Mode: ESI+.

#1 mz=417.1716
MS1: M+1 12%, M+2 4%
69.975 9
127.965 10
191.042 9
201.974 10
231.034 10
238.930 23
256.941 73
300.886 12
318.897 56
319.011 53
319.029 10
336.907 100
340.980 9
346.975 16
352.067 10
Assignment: The ion is C14H29N2O12+. Another ion of the same compound would help confirm this. Much of the strong signal is not assigned to this ion. RT 1.1 min. Collision energy 35.

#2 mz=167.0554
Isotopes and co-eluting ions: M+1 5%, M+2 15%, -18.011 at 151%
73.047 12
75.026 10
79.054 5
81.070 4
84.960 7
91.054 4
91.057 8
93.037 7
93.070 5
104.058 5
107.086 4
121.084 22
121.101 4
149.045 80 C5H9O5+ loss of H2O
149.096 3
151.024 100 C4H7O6+ loss of CH4
167.056 61 C5H11O6+ (precursor)
Assignment: Ion formula probably C5H11O6+. The call may need more than this one scan. Confidence 0.77. RT 1.2 min. Collision energy 35.
Ranked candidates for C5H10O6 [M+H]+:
Xylonic acid, O=C(O)C(O)C(O)C(O)CO: 31%
Xylan,Birch, OC1OC(O)C(O)C(O)C1O: 3%
something else: 66%

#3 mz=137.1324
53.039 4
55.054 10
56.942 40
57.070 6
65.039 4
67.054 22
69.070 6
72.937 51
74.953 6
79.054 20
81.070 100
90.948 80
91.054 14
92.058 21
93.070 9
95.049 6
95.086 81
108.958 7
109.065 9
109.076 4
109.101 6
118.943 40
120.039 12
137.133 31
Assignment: The ion is C10H17+. The spectrum may be mixed. RT 1.4 min. Collision energy 35.

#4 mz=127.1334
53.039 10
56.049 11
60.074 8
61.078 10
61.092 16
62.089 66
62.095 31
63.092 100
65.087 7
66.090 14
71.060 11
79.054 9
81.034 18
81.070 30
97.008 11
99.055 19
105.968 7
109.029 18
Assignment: Unknown. The spectrum may be mixed. RT 1.5 min. Collision energy 35.

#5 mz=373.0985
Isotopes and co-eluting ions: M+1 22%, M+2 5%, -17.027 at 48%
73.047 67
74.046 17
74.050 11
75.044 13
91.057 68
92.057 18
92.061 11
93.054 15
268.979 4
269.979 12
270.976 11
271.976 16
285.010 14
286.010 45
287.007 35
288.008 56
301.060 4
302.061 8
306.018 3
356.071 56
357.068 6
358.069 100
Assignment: Likely siloxane background ion. A better scan would help confirm this. Confidence 0.93. RT 2.0 min. Collision energy 35.

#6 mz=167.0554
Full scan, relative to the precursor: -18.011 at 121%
55.054 3
73.047 12
75.026 8
79.054 5
84.960 18
91.057 8
93.037 7
93.070 6
95.049 4
104.058 5
107.085 6
121.084 24
121.101 4
149.045 84 C5H9O5+ loss of H2O
149.096 3
151.024 100 C4H7O6+ loss of CH4
167.056 62 C5H11O6+ (precursor)
Assignment: Ion formula probably C5H11O6+. The call may need more than this one scan. Confidence 0.68. RT 2.2 min. Collision energy 35.
Ranked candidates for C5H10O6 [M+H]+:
Xylonic acid, O=C(O)C(O)C(O)C(O)CO: 21%
Xylan,Birch, OC1OC(O)C(O)C(O)C1O: 4%
something else: 75%

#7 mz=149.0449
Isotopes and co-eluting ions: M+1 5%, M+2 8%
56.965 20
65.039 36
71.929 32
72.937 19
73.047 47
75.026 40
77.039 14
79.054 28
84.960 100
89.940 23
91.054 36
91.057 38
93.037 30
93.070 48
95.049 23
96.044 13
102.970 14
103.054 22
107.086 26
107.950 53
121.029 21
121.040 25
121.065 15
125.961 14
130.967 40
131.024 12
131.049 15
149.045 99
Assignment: By mass alone: 96.044 C5H6NO+, 95.049 C6H7O+, 79.054 C6H7+. RT 2.2 min. Collision energy 35.

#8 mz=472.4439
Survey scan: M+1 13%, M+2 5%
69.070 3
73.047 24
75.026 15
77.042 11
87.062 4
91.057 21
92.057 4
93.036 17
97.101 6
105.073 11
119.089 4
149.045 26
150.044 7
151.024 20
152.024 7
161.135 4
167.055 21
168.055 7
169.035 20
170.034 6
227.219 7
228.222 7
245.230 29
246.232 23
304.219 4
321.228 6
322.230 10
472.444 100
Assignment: By mass alone: 168.055 C10H6N3+, 149.045 C5H9O5+, 97.101 C7H13+, 69.070 C5H9+. RT 2.6 min. Collision energy 35.

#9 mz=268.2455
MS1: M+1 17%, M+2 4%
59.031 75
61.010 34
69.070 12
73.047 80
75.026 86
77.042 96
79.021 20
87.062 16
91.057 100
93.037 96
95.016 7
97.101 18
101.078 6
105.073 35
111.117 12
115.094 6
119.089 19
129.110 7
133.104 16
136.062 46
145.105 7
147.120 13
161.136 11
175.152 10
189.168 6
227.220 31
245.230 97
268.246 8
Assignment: No annotation. RT 2.9 min. Collision energy 35.

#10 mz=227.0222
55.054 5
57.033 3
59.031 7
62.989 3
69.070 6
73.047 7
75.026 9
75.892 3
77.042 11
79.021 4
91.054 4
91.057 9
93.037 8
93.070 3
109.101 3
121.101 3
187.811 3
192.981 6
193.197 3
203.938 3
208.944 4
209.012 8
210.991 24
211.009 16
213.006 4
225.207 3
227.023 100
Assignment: Neutral losses: H2O to 209.012. By mass alone: 91.054 C7H7+, 69.070 C5H9+, 57.033 C3H5O+, 55.054 C4H7+. The spectrum may be mixed. RT 3.8 min. Collision energy 35.

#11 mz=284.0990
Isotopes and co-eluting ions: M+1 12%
135.030 4
152.057 100 C5H6N5O+
153.041 5 C5H5N4O2+
Assignment: [M+H]+ of C10H13N5O5; a weak lead is Guanosine, Nc1nc2c(ncn2C2OC(CO)C(O)C2O)c(=O)[nH]1 or something close to it. Confidence 0.52. RT 4.0 min. Collision energy 35.
Ranked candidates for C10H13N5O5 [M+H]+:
Guanosine, Nc1nc2c(ncn2C2OC(CO)C(O)C2O)c(=O)[nH]1: 9%
Nc1[nH]c(=O)nc2c1ncn2C1(O)C(O)COC1CO: 4%
something else: 87%

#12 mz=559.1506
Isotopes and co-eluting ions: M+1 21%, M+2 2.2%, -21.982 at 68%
159.028 100 C5H4N4NaO+
291.071 89
Assignment: The ion is C20H24N8NaO10+. Confidence 0.99. RT 4.0 min. Collision energy 35.

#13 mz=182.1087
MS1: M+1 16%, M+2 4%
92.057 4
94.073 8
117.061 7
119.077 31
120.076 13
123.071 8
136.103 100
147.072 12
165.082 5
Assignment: Neutral losses: H2O + NH3 to 147.072, CH2O2 to 136.103. RT 4.7 min. Collision energy 35.

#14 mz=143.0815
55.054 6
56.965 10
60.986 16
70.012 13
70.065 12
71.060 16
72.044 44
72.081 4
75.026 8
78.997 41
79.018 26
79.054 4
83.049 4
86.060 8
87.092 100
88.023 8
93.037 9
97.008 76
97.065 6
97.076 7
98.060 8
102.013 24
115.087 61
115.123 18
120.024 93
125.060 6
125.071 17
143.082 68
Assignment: The ion is C6H11N2O2+. The spectrum may be mixed. RT 4.8 min. Collision energy 35.

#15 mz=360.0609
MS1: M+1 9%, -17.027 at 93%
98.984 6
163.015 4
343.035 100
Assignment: Formula candidates: C10H20NO9P2+ 0.73; C15H16NNaO6P+ 0.13. If C10H20NO9P2+: fragment formulas: 343.035 C10H17O9P2+, 98.984 H4O4P+. Neutral losses: NH3 to 343.035. RT 4.8 min. Collision energy 35.

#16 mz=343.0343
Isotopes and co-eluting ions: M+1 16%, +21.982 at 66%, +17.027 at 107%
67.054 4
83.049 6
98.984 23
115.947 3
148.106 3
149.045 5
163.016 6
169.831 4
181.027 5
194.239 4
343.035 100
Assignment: By mass alone: 83.049 C5H7O+, 67.054 C5H7+. RT 4.8 min. Collision energy 35.

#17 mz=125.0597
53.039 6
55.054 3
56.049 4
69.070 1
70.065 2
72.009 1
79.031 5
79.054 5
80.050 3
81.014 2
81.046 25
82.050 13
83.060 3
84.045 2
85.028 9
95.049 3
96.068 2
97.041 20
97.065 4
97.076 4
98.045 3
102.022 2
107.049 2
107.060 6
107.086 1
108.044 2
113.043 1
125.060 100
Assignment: Likely formula C7H8O2 ([M+H]+, ion C7H9O2+). The spectrum may be mixed. RT 5.0 min. Collision energy 35.

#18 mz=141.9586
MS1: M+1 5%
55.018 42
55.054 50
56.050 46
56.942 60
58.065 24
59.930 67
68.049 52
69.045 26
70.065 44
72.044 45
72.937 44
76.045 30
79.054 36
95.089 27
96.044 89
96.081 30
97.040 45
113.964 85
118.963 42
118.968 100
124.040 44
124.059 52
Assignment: Neutral losses: CO to 113.964. RT 5.0 min. Collision energy 35.

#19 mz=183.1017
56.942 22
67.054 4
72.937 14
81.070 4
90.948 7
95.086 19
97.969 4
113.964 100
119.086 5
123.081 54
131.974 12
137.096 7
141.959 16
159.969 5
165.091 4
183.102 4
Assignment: Likely formula C10H14O3 ([M+H]+, ion C10H15O3+). Much of the strong signal is not assigned to this ion. The spectrum may be mixed. RT 5.2 min. Collision energy 35.

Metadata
Organism or sample type: Homo sapiens
Mass spectrometer: Thermo Orbitrap Fusion Lumos Tribrid
Material: pre-infusion CD19 CAR-T cells
Method: reversed-phase positive mode
Clinical group: leukemia
Sample: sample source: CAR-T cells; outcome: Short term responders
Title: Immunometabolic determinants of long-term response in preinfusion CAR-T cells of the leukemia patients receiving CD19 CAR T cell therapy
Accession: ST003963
